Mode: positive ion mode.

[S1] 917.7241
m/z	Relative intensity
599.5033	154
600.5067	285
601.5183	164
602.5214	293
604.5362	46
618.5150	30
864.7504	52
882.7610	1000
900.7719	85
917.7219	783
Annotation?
Ion formula C57H98NaO7+; adduct and structure open. Another ion of the same compound would help confirm this. RT 549 s.

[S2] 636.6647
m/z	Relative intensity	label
268.3011	533	C18H38N+
282.3167	289	C19H40N+
286.3116	96	C18H40NO+
300.3273	53	C19H42NO+
354.3742	105	C23H48NO+
368.3903	216	C24H50NO+
618.6550	1000	C42H84NO+
634.6456	37
What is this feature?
Tentatively N-[(2S,3R)-3-hydroxyoctadecan-2-yl]tetracosanamide, CCCCCCCCCCCCCCCCCCCCCCCC(=O)NC(C)C(O)CCCCCCCCCCCCCCC or a related isomer (C42H85NO2, [M+H]+). Estimated probability 0.51. RT 549 s.
Ranked candidates for C42H85NO2 [M+H]+: 51% N-[(2S,3R)-3-hydroxyoctadecan-2-yl]tetracosanamide, CCCCCCCCCCCCCCCCCCCCCCCC(=O)NC(C)C(O)CCCCCCCCCCCCCCC | 5% N-(1-hydroxyoctadecan-2-yl)tetracosanamide, CCCCCCCCCCCCCCCCCCCCCCCC(=O)NC(CO)CCCCCCCCCCCCCCCC | 44% not listed

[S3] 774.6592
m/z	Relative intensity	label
282.2793	91	C18H36NO+
284.2953	70	C18H38NO+
477.3939	229	C30H53O4+
479.4075	161
492.4788	252	C32H62NO2+
494.4943	1000	C32H64NO2+
503.4114	77	C32H55O4+
510.4922	90	C32H64NO3+
512.5031	337	C32H66NO3+
515.4113	106	C33H55O4+
517.4255	75	C33H57O4+
518.4932	657	C34H64NO2+
520.5081	525	C34H66NO2+
536.5050	230	C34H66NO3+
538.5185	180	C34H68NO3+
546.5276	169	C36H68NO2+
559.4689	88
564.5356	89	C36H70NO3+
573.4854	146
587.5027	85	C38H67O4+
756.7252	815
757.6346	157	C48H85O6+
What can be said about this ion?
Tentative composition C48H88NO6+. Estimated probability 0.85. RT 550 s.

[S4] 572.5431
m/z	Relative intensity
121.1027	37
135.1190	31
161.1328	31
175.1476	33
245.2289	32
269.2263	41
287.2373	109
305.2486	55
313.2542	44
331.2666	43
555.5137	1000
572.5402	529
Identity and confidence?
Candidate ion formulas, none certain: C38H70NO2+ 0.60. Under C38H70NO2+: fragments: 555.5137 C38H67O2+, 313.2542 C22H33O+, 305.2486 C20H33O2+, 287.2373 C20H31O+, 269.2263 C20H29+. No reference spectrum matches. RT 552 s.

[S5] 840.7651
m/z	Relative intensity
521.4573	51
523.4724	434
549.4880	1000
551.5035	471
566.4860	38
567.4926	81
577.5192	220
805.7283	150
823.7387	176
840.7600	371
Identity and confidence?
Losses from the precursor: NH3 to 823.7387, H2O + NH3 to 805.7283. No formula scored well. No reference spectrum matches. RT 553 s.

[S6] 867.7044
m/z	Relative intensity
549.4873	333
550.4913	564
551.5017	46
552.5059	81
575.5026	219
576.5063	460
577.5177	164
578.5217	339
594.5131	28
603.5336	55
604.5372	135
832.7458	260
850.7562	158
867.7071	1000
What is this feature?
Ion formula C53H96NaO7+; adduct and structure open. Another ion of the same compound would help confirm this. RT 554 s.

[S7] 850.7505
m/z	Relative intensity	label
279.2318	21
535.4706	49	C34H63O4+
537.4869	317	C34H65O4+
549.4878	192	C35H65O4+
550.4908	183
551.4672	325	C34H63O5+
552.5049	24
563.4980	195
565.4822	56	C35H65O5+
575.5034	82	C37H67O4+
576.5062	160
577.4840	664	C36H65O5+
578.5227	170
579.4988	86	C36H67O5+
591.4987	406	C37H67O5+
594.5181	21
604.5373	26
605.5145	148	C38H69O5+
832.7447	96	C52H98NO6+
833.7234	190	C52H97O7+
850.7502	1000	C52H100NO7+ precursor
What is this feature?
Tentative composition C52H100NO7+. RT 556 s.

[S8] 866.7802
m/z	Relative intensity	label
547.4716	46
549.4875	1000	C35H65O4+
550.4907	35
551.5027	470	C35H67O4+
566.4858	44
567.4927	75
575.5028	978
577.5181	927	C37H69O4+
578.5227	40
579.5252	51
592.5020	54
593.5092	121
603.5339	174
621.5372	36
831.7427	393	C53H99O6+
849.7534	216	C53H101O7+
866.7757	385	C53H104NO7+ precursor
What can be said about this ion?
C53H104NO7+; most likely C53H100O7 as [M+NH4]+. No structure assigned. Class: Glycerolipids. Estimated probability 0.98. RT 556 s.

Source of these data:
Organism: Homo sapiens
Sample: method: QTOF positive mode; material: white subcutaneous adipose tissue
Study: Metabolomics Workbench ST000662 - GNPS - Lipidomics of hormone-sensitive lipase variants
Keywords: Metabolomics Workbench, ST000662, MS analysis
Accession: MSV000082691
